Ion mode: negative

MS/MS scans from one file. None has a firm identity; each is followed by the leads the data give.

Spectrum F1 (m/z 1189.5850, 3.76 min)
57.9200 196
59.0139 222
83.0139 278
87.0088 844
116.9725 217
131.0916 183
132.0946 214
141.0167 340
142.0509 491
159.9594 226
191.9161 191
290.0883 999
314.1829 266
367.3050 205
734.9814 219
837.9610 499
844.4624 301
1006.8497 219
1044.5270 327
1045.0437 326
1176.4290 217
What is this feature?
Not annotated.

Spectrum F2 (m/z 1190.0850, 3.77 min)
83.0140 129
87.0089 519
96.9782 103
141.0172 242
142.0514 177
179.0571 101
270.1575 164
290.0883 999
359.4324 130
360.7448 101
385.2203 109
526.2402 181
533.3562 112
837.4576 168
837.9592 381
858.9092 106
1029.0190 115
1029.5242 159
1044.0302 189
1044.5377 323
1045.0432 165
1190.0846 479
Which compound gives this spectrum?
Precursor loses C6H10O4 to 1044.0302.

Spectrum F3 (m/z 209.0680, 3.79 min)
59.0139 8 C2H3O2- (C6H6N4O lost)
96.9602 7
124.0516 16 C5H6N3O- (C3H3NO2 lost)
127.0149 6 C4H3N2O3- (C4H6N2 lost)
137.0232 8
152.0467 6 C6H6N3O2- (C2H3NO lost)
164.9314 6
164.9413 9
166.9106 11
184.9211 6
194.0445 120 C7H6N4O3-•
209.0680 999 C8H9N4O3- precursor
Identity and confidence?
Likely 1,3,7-trimethyluric acid, Cn1c(=O)c2c(nc(O)n2C)n(C)c1=O (C8H10N4O3, [M-H]-). Class: Imidazopyrimidines.
Candidates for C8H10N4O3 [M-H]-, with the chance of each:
  1,3,7-trimethyluric acid, Cn1c(=O)c2c(nc(O)n2C)n(C)c1=O 0.72
  1,7,9-trimethyl-3H-purine-2,6,8-trione, Cn1c(=O)[nH]c2c(c1=O)n(C)c(=O)n2C 0.04
  1,3,9-trimethyluric acid, Cn1c(=O)c2[nH]c(=O)n(C)c2n(C)c1=O 0.03
  none of these 0.21

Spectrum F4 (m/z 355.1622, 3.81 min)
59.0141 84 C2H3O2-
60.0882 72
96.0094 134 C4H2NO2-
114.0199 431 C4H4NO3-
129.0560 339 C6H9O3-
131.0465 363 C4H7N2O3-
190.8527 84
191.1311 85 C10H15N4- (C5H8O6 lost)
196.9512 141
222.1249 478 C11H16N3O2- (C4H7NO4 lost)
240.1357 839 C11H18N3O3- (C4H5NO3 lost)
240.7248 72
243.1713 109 C12H23N2O3- (C3N2O3 lost)
252.9156 233
254.9143 79
272.9218 642
337.1525 84 C15H21N4O5- (H2O lost)
355.1628 999 C15H23N4O6- precursor
Best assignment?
Tentative composition C15H23N4O6-.

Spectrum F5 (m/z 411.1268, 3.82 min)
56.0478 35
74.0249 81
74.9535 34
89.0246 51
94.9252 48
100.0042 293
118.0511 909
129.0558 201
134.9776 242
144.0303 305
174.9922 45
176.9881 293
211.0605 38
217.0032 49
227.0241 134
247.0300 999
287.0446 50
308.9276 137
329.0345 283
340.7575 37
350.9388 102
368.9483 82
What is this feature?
Tentative composition C15H19N6O8-.

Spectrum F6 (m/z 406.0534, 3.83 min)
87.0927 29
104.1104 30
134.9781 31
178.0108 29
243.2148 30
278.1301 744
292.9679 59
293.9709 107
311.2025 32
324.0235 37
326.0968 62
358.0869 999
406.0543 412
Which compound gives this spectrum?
Tentative composition C15H17ClNO10-. This ion alone may not settle the call. Some main peaks are unassigned, so the spectrum may be mixed.

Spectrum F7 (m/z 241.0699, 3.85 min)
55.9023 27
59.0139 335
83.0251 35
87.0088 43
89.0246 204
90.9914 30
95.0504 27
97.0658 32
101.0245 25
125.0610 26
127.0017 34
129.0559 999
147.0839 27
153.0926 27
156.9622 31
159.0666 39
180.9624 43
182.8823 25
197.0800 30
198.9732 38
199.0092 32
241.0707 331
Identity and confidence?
Unknown.

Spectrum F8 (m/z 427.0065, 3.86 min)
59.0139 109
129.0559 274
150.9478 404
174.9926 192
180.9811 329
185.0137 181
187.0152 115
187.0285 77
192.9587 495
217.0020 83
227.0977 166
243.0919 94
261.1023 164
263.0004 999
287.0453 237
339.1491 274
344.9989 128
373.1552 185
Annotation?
No annotation.
